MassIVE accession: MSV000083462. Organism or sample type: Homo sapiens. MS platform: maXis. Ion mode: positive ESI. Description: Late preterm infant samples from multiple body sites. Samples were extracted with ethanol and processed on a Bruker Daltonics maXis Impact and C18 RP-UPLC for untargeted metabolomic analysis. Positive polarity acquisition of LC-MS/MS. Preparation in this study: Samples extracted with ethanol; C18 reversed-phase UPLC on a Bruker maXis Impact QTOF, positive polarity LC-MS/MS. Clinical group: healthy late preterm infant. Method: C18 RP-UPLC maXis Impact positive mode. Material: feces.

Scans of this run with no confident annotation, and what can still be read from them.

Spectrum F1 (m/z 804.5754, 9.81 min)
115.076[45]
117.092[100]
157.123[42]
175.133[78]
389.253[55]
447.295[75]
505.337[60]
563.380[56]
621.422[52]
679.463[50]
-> No annotation.

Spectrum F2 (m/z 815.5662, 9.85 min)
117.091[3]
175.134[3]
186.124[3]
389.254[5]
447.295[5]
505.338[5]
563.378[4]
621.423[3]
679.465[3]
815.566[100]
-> Best ion formula, uncertain: C46H81NaO8P+. Another ion of the same compound would help confirm this.
Peak formulas, by exact mass: 117.091: C6H13O2+; 175.134: C9H19O3+; 505.338: C28H51NaO4P+; 815.566: C46H81NaO8P+ precursor

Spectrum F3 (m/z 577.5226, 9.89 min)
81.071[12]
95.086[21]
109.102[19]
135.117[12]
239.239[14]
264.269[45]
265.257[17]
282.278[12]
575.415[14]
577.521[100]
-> Ion formula C37H69O4+; adduct and structure open. A better scan would help confirm this.
Peak formulas, by exact mass: 81.071: C6H9+; 95.086: C7H11+; 109.102: C8H13+; 135.117: C10H15+; 239.239: C16H31O+; 577.521: C37H69O4+ precursor

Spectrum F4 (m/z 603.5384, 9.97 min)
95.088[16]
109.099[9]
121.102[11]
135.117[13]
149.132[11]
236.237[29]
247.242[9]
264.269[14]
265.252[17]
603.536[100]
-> Ion formula C39H71O4+; adduct and structure open.

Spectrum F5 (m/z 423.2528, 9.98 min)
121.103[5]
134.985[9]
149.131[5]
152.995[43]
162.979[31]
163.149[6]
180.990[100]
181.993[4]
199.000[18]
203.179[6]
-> C20H40O7P+; most likely C20H39O7P as [M+H]+. No structure assigned. A better scan would help confirm this.
Structure candidates for C20H39O7P [M+H]+, most likely first: dibutyl 2-dibutoxyphosphorylbutanedioate, CCCCOC(=O)CC(C(=O)OCCCC)P(=O)(OCCCC)OCCCC 30%; (1,4-dioctoxy-1,4-dioxobutan-2-yl)phosphonic acid, CCCCCCCCOC(=O)CC(C(=O)OCCCCCCCC)P(=O)(O)O 11%; none of these 59%
Peak formulas, by exact mass: 121.103: C9H13+; 134.985: C3H4O4P+; 149.131: C11H17+; 152.995: C3H6O5P+; 162.979: C4H4O5P+; 163.149: C12H19+; 180.990: C4H6O6P+; 199.000: C4H8O7P+; 203.179: C15H23+

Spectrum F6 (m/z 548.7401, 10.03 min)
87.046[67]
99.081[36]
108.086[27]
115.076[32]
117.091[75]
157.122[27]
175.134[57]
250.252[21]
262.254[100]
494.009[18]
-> Fragments with one fitting formula: 87.046 C4H7O2+.

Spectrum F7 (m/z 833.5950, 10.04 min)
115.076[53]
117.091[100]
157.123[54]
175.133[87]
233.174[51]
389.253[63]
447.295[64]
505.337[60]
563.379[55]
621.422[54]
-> No annotation.

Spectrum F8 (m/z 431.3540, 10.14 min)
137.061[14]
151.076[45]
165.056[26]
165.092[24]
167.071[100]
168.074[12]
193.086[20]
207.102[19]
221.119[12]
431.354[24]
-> C28H47O3+; most likely C28H46O3 as [M+H]+. No structure assigned.
Structure candidates for C28H46O3 [M+H]+, most likely first: CC1=C(C)C2=C(CCC(C)(CCCC(C)CCCC(C)CCCC(C)C)O2)C(=O)C1=O 11%; CC(=CCC1=C(O)C(C)=C(C)C(=O)C1=O)CCCC(C)CCCC(C)CCCC(C)C 6%; Cc1c(O)cc2c(c1C)OC(C)(CCCC(C)CCCC(C)CCCC(C)C)CC2=O 5%; Cc1c(O)cc2c(c1C=O)OC(C)(CCCC(C)CCCC(C)CCCC(C)C)CC2 3%; none of these 75%
Peak formulas, by exact mass: 137.061: C8H9O2+; 151.076: C9H11O2+; 165.056: C9H9O3+; 165.092: C10H13O2+; 167.071: C9H11O3+; 193.086: C11H13O3+; 207.102: C12H15O3+; 221.119: C13H17O3+; 431.354: C28H47O3+ precursor

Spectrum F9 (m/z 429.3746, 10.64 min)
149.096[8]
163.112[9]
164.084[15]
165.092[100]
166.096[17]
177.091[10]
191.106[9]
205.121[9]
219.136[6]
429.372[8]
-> C29H49O2+; most likely C29H48O2 as [M+H]+. No structure assigned.
Structure candidates for C29H48O2 [M+H]+, most likely first: C=C(C)CCCC(C)CCCC(C)CCCC1(C)CCc2c(C)c(O)c(C)c(C)c2O1 30%; C=C(C)C(CCC(C)CCCC(C)C)CCC1(C)CCc2c(C)c(O)c(C)c(C)c2O1 3%; none of these 67%
Peak formulas, by exact mass: 149.096: C10H13O+; 163.112: C11H15O+; 165.092: C10H13O2+; 177.091: C11H13O2+; 191.106: C12H15O2+; 205.121: C13H17O2+; 219.136: C14H19O2+; 429.372: C29H49O2+ precursor

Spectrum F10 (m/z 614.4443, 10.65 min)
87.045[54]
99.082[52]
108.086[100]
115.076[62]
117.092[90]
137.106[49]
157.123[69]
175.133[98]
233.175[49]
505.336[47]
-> Fragments with one fitting formula: 99.082 C6H11O+, 87.045 C4H7O2+.

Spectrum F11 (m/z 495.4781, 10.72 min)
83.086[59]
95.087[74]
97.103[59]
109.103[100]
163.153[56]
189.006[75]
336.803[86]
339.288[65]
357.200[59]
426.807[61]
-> Best ion formula, uncertain: C32H63O3+. A better scan would help confirm this.

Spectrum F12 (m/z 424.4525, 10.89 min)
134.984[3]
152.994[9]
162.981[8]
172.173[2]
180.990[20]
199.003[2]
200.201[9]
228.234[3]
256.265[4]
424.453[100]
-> Ion formula C28H58NO+; adduct and structure open. A better scan would help confirm this.

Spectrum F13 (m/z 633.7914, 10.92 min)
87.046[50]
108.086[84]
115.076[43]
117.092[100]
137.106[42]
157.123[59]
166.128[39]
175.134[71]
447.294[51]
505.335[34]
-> Fragments with one fitting formula: 87.046 C4H7O2+.

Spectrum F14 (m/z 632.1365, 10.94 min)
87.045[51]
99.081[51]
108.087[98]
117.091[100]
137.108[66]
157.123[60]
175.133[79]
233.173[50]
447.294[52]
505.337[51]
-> Fragments with one fitting formula: 87.045 C4H7O2+.

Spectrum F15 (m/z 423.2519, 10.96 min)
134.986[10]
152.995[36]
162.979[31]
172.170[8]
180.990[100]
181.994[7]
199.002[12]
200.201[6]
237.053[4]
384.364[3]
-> Tentatively dibutyl 2-dibutoxyphosphorylbutanedioate, CCCCOC(=O)CC(C(=O)OCCCC)P(=O)(OCCCC)OCCCC (C20H39O7P, [M+H]+). A better scan would help confirm this.
Structure candidates for C20H39O7P [M+H]+, most likely first: dibutyl 2-dibutoxyphosphorylbutanedioate, CCCCOC(=O)CC(C(=O)OCCCC)P(=O)(OCCCC)OCCCC 58%; none of these 42%
Peak formulas, by exact mass: 134.986: C3H4O4P+; 152.995: C3H6O5P+; 162.979: C4H4O5P+; 180.990: C4H6O6P+

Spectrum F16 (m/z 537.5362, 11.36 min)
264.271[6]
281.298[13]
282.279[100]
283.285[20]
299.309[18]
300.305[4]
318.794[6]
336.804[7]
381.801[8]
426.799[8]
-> [M+H]+ of C34H68N2O2; a weak lead is N-[2-(hexadecanoylamino)ethyl]hexadecanamide, CCCCCCCCCCCCCCCC(=O)NCCNC(=O)CCCCCCCCCCCCCCC or something close to it.
Structure candidates for C34H68N2O2 [M+H]+, most likely first: N-[2-(hexadecanoylamino)ethyl]hexadecanamide, CCCCCCCCCCCCCCCC(=O)NCCNC(=O)CCCCCCCCCCCCCCC 66%; none of these 34%
Peak formulas, by exact mass: 264.271: C18H34N+; 281.298: C18H37N2+; 282.279: C18H36NO+; 299.309: C18H39N2O+

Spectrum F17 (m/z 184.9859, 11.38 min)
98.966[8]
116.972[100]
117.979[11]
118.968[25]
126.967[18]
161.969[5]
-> Reads as inorganic or metal-containing ion.

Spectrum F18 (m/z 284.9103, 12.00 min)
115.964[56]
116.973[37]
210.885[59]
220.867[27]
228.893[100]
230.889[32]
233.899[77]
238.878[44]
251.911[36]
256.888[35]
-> Reads as inorganic or metal-containing ion.

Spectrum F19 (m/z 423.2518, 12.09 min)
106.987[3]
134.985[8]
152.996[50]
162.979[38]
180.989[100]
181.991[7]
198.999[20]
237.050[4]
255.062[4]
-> Tentatively dibutyl 2-dibutoxyphosphorylbutanedioate, CCCCOC(=O)CC(C(=O)OCCCC)P(=O)(OCCCC)OCCCC (C20H39O7P, [M+H]+). A better scan would help confirm this.
Structure candidates for C20H39O7P [M+H]+, most likely first: dibutyl 2-dibutoxyphosphorylbutanedioate, CCCCOC(=O)CC(C(=O)OCCCC)P(=O)(OCCCC)OCCCC 58%; none of these 42%
Peak formulas, by exact mass: 134.985: C3H4O4P+; 152.996: C3H6O5P+; 162.979: C4H4O5P+; 180.989: C4H6O6P+; 198.999: C4H8O7P+; 255.062: C8H16O7P+

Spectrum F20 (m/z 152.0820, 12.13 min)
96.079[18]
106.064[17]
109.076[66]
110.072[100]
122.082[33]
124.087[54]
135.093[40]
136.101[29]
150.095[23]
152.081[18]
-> C7H10N3O+; most likely C7H9N3O as [M+H]+. No structure assigned.

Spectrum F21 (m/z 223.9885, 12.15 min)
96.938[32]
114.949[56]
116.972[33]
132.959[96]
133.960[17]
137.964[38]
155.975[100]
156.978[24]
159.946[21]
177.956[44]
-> Reads as inorganic or metal-containing ion.

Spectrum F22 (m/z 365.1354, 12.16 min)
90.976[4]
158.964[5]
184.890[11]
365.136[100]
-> Best ion formula, uncertain: C20H22NaO5+. A better scan would help confirm this.

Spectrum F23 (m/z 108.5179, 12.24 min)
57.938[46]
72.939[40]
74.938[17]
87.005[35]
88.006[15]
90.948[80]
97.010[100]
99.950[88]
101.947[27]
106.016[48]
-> Reads as inorganic or metal-containing ion. A better scan would help confirm this.

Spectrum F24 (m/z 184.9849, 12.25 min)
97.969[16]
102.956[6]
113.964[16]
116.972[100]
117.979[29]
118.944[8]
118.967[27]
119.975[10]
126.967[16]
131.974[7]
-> Reads as inorganic or metal-containing ion.

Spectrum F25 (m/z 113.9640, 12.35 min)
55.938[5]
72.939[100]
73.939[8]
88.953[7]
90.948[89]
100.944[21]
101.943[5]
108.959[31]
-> Reads as inorganic or metal-containing ion.

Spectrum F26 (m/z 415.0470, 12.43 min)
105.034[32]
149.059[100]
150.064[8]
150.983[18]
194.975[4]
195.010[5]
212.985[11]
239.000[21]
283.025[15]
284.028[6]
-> Formula candidates: C15H15N2O10S+ (97% of fragment height).

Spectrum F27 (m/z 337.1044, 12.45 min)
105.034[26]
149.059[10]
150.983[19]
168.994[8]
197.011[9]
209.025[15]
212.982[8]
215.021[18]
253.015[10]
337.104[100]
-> Best ion formula, uncertain: C18H18NaO5+. A better scan would help confirm this.

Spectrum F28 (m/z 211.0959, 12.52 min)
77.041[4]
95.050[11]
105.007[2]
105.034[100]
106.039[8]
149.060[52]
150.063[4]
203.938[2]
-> Likely 2-(2-Hydroxyethoxy)ethyl benzoate, O=C(OCCOCCO)c1ccccc1 (C11H14O4, [M+H]+). Class: Benzene and substituted derivatives.
Structure candidates for C11H14O4 [M+H]+, most likely first: 2-(2-Hydroxyethoxy)ethyl benzoate, O=C(OCCOCCO)c1ccccc1 75%; none of these 25%
Peak formulas, by exact mass: 95.050: C6H7O+; 105.034: C7H5O+ benzoyl; 149.060: C9H9O2+ (loss of C2H6O2)
